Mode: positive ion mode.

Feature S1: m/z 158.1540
(158.1541 1000) "C9H20NO+ precursor"
(58.0660 254) "C3H8N+"
(123.1171 53)
(102.0918 44) "C5H12NO+ (loss of C4H8)"
(85.0654 23) "C5H9O+ (loss of C4H11N)"
(57.0707 20) "C4H9+"
(140.1436 11) "C9H18N+ (loss of H2O)"
(70.0658 11) "C4H8N+ (loss of C5H12O)"
(112.0874 10)
[M+H]+ of C9H19NO, probably 2,2,6,6-Tetramethyl-4-piperidinol, CC1(C)CC(O)CC(C)(C)N1. Eluted at 21 s.
Ranked candidates for C9H19NO [M+H]+: 2,2,6,6-Tetramethyl-4-piperidinol, CC1(C)CC(O)CC(C)(C)N1 (77%); none of these (23%)

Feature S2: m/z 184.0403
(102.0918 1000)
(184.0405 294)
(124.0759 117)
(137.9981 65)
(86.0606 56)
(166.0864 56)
No formula scored well. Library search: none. Eluted at 33 s.

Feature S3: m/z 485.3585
(102.0918 1000) "C5H12NO+"
(485.3585 804) "C26H49N2O6+ precursor"
(184.1699 247) "C11H22NO+"
(123.1171 96)
(302.1974 96) "C15H28NO5+"
(84.0814 70) "C5H10N+"
(128.1073 54) "C7H14NO+"
(385.2708 51) "C20H37N2O5+"
(202.1079 44) "C9H16NO4+"
Tentatively CC1(C)CC(OC(=O)CCC(=O)OC2CC(C)(C)N(CCO)C(C)(C)C2)CC(C)(C)N1CCO or a related isomer (C26H48N2O6, [M+H]+). Likely class: Piperidines. Eluted at 58 s.
Ranked candidates for C26H48N2O6 [M+H]+: CC1(C)CC(OC(=O)CCC(=O)OC2CC(C)(C)N(CCO)C(C)(C)C2)CC(C)(C)N1CCO (42%); CCON1C(C)(C)CC(OC(=O)CCC(=O)OC2CC(C)(C)N(OCC)C(C)(C)C2)CC1(C)C (4%); none of these (54%)

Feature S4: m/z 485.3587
(102.0918 1000) "C5H12NO+"
(485.3586 604) "C26H49N2O6+ precursor"
(302.1964 113) "C15H28NO5+"
(123.1171 82)
(128.1074 51) "C7H14NO+"
(184.1698 49) "C11H22NO+"
Tentatively CC1(C)CC(OC(=O)CCC(=O)OC2CC(C)(C)N(CCO)C(C)(C)C2)CC(C)(C)N1CCO or a related isomer (C26H48N2O6, [M+H]+). Likely class: Piperidines. Eluted at 94 s.
Ranked candidates for C26H48N2O6 [M+H]+: CC1(C)CC(OC(=O)CCC(=O)OC2CC(C)(C)N(CCO)C(C)(C)C2)CC(C)(C)N1CCO (42%); CCON1C(C)(C)CC(OC(=O)CCC(=O)OC2CC(C)(C)N(OCC)C(C)(C)C2)CC1(C)C (4%); none of these (54%)

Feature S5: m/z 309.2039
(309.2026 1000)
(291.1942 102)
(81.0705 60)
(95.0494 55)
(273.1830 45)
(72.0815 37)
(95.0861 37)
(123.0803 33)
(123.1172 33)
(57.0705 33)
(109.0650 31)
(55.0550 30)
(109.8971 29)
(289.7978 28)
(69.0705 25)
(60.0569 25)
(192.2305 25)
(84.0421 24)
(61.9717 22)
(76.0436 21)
Losses from the precursor: H2O to 291.1942, 2 H2O to 273.1830. Fragments with one fitting formula: 109.0650 C7H9O+, 95.0861 C7H11+, 95.0494 C6H7O+, 81.0705 C6H9+, 72.0815 C4H10N+, 69.0705 C5H9+, 57.0705 C4H9+, 55.0550 C4H7+. No formula scored well. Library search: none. Eluted at 296 s.

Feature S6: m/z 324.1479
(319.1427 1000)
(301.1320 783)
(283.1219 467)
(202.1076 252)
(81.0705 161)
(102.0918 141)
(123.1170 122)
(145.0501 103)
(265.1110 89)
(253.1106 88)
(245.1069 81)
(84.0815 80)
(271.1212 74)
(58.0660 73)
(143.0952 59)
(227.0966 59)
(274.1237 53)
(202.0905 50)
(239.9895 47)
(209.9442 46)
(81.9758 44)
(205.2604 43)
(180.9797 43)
Fragments with one fitting formula: 145.0501 C6H9O4+, 102.0918 C5H12NO+, 84.0815 C5H10N+, 81.0705 C6H9+. No formula scored well. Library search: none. Eluted at 297 s.

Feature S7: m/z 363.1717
(251.0468 1000) "C12H12O4P+"
(307.1094 441) "C16H20O4P+ (loss of C4H8)"
(57.0707 194) "C4H9+"
(363.1714 176) "C20H28O4P+ precursor"
Likely formula C20H27O4P ([M+H]+, ion C20H28O4P+). Likely class: Organic phosphoric acids and derivatives. Eluted at 461 s.
Ranked candidates for C20H27O4P [M+H]+: bis(4-tert-butylphenyl) hydrogen phosphate, CC(C)(C)c1ccc(OP(=O)(O)Oc2ccc(C(C)(C)C)cc2)cc1 (28%); bis(2-tert-butylphenyl) hydrogen phosphate, CC(C)(C)c1ccccc1OP(=O)(O)Oc1ccccc1C(C)(C)C (8%); none of these (64%)

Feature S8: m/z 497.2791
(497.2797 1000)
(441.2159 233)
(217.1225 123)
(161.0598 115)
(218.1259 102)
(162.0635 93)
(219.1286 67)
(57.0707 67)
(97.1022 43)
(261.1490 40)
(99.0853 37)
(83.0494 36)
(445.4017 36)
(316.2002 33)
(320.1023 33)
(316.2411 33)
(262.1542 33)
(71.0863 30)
Ion formula C28H43NaO4P+; adduct and structure open. Another ion of the same compound would help confirm this. Eluted at 478 s.

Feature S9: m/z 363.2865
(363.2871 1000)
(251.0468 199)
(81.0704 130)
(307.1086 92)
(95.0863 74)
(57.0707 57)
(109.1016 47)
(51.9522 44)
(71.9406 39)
Ion formula C21H40NaO3+; adduct and structure open. Another ion of the same compound would help confirm this. Eluted at 482 s.

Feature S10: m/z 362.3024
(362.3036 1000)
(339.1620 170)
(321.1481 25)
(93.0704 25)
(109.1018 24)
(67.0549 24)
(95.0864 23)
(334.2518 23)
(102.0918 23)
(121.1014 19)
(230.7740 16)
Fragments with one fitting formula: 121.1014 C9H13+, 109.1018 C8H13+, 102.0918 C5H12NO+, 95.0864 C7H11+, 93.0704 C7H9+, 67.0549 C5H7+. No formula scored well. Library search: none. Eluted at 495 s.

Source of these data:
Source: Homo sapiens
MS platform: Q Exactive
Study design: Human plasma and cerebrospinal fluid were profiled by untargeted LC-MS/MS to study metabolic differences linked to Alzheimer's disease. Samples come from subjects classed as healthy or chronic illness, with CSF and plasma from many of the same people.
Method: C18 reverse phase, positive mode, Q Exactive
Extract: methanol-water (4:1)
Clinical group: healthy
Material: cerebrospinal fluid
Study: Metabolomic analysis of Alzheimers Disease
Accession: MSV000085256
